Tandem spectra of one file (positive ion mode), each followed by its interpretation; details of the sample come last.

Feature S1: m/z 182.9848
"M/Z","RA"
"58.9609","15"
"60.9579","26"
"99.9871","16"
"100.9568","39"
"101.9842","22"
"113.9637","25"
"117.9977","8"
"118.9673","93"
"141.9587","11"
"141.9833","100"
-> Reads as inorganic or metal-containing ion. It comes off at 19.8 min.

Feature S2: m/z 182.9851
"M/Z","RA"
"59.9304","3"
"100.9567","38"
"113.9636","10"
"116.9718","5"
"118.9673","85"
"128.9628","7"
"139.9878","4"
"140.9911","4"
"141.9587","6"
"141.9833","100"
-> Reads as inorganic or metal-containing ion. It comes off at 19.5 min.

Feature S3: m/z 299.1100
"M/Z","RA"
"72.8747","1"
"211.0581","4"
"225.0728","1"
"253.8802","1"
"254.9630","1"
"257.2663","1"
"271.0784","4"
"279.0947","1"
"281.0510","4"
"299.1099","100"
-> Ion formula probably C12H20NaO7+. It comes off at 19.5 min.

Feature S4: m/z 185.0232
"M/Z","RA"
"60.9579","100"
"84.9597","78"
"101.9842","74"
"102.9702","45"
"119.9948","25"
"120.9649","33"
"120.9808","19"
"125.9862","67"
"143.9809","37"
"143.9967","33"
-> Reads as inorganic or metal-containing ion. It comes off at 19.8 min.

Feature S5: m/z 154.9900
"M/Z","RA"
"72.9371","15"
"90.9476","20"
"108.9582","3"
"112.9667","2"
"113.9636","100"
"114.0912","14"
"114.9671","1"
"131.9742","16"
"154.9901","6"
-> Reads as inorganic or metal-containing ion. It comes off at 19.5 min.

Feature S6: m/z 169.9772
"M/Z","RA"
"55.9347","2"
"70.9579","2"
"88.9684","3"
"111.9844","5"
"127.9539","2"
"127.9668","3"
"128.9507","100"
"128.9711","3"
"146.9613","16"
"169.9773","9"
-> Reads as inorganic or metal-containing ion. It comes off at 19.5 min.

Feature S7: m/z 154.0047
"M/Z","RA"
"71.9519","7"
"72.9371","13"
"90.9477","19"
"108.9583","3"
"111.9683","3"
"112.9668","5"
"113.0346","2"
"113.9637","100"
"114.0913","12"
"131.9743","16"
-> Reads as inorganic or metal-containing ion. It comes off at 19.7 min.

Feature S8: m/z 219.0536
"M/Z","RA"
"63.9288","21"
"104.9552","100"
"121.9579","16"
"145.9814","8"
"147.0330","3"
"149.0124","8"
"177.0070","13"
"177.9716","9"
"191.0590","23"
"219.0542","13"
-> Mass differences fit CO to 191.0590, C3H6 to 177.0070. It comes off at 19.8 min.

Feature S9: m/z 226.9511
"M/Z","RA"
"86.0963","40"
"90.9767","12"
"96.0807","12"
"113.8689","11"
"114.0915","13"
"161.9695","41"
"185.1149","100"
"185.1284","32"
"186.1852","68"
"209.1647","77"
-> Unknown. It comes off at 19.5 min.

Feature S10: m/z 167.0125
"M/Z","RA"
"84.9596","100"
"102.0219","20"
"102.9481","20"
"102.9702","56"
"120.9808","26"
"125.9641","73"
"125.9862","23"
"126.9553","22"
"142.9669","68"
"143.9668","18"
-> Reads as inorganic or metal-containing ion. It comes off at 19.6 min.

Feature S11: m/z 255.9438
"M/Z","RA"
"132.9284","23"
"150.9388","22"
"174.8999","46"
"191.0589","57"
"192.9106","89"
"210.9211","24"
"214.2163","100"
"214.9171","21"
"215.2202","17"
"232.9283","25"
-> Reads as inorganic or metal-containing ion. It comes off at 19.8 min.

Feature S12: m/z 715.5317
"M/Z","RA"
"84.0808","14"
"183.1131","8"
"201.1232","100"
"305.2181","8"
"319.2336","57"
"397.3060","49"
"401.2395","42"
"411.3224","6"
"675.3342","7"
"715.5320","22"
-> [M+H]+ of C36H70N6O8; a weak lead is CCCCCCCCCCCCC(=O)N(O)CCCCCNC(=O)CCC(=O)N(O)CCCCCNC(=O)CCC(=O)N(O)CCCCCN or something close to it. Class: Fatty Acyls. It comes off at 19.5 min.
Fragment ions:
- 84.0808: C5H10N+
- 183.1131: C9H15N2O2+
- 201.1232: C9H17N2O3+
- 305.2181: C13H29N4O4+
- 319.2336: C14H31N4O4+
- 397.3060: C22H41N2O4+
- 401.2395: C18H33N4O6+
- 411.3224: C23H43N2O4+
- 715.5320: C36H71N6O8+ (precursor)
Ranked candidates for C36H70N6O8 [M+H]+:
- 0.18 CCCCCCCCCCCCC(=O)N(O)CCCCCNC(=O)CCC(=O)N(O)CCCCCNC(=O)CCC(=O)N(O)CCCCCN
- 0.18 CC(C)CCCCCCCCCC(=O)N(O)CCCCCNC(=O)CCC(=O)N(O)CCCCCNC(=O)CCC(=O)N(O)CCCCCN
- 0.64 not listed

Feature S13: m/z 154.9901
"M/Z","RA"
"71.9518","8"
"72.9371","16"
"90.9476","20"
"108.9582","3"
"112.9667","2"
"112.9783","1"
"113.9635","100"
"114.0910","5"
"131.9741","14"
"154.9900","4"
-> Reads as inorganic or metal-containing ion. It comes off at 19.8 min.

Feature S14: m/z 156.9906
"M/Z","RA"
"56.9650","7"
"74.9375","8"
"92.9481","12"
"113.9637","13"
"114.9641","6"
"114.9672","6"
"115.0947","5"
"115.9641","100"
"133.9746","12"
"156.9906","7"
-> Reads as inorganic or metal-containing ion. It comes off at 19.5 min.

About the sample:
Species: Micromonospora chokoriensis
Acquired on: Q Exactive
Extract: Bligh and Dyer extraction, lower layer, methanol reconstituted
Medium: A1 agar
Method: Q Exactive
Project: Micromonospora DesFerrioxamines
